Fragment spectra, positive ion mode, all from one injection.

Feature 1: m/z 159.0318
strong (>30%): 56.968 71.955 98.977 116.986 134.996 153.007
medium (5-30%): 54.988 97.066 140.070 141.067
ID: Reads as inorganic or metal-containing ion. Retention 0.1 min.

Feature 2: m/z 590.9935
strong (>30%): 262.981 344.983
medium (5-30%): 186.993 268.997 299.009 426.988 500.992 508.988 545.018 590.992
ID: Reads as inorganic or metal-containing ion. Retention 0.4 min.

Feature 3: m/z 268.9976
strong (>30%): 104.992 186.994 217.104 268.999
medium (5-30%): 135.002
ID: Likely salt cluster ion: C6H9O6Na4+. A better scan would help confirm this. Retention 0.4 min.

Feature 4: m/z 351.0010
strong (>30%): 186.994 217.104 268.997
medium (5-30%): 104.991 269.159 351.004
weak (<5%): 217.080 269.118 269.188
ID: Likely salt cluster ion: C8H12O8Na5+. Retention 0.4 min.

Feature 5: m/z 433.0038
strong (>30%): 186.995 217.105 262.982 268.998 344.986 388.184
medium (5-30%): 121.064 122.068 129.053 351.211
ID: Reads as inorganic or metal-containing ion. A better scan would help confirm this. Retention 0.4 min.

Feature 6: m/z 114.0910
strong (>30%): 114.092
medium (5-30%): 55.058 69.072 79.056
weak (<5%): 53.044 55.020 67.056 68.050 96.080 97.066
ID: Tentative composition C6H12NO+. The call may need more than this one scan. Retention 0.5 min.

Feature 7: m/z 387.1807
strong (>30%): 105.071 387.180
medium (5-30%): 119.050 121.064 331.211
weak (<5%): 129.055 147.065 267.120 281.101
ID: Likely formula C22H26O6 ([M+H]+, ion C22H27O6+). Retention 0.5 min.
Peak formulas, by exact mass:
  105.071 C8H9+
  119.050 C8H7O+
  121.064 C8H9O+
  387.180 C22H27O6+ precursor
Possible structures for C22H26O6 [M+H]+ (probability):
  Cc1ccc(C2OC3COC(c4ccc(C)cc4)OC3C(C(O)CO)O2)cc1 (0.51)
  Cc1ccc(C2OCC(C3OC(c4ccc(C)cc4)OC3C(O)CO)O2)cc1 (0.05)
  Cc1ccc(C2OCC(C(O)C(O)C3COC(c4ccc(C)cc4)O3)O2)cc1 (0.04)
  other (0.40)

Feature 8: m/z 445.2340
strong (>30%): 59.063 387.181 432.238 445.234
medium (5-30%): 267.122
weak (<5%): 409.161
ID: Tentative composition C24H33N2O6+. Another ion of the same compound would help confirm this. Much of the strong signal is not assigned to this ion. Retention 0.5 min.

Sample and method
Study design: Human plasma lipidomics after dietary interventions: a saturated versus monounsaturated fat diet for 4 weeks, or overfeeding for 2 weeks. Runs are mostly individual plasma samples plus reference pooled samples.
This injection: run type: pooled QC
Data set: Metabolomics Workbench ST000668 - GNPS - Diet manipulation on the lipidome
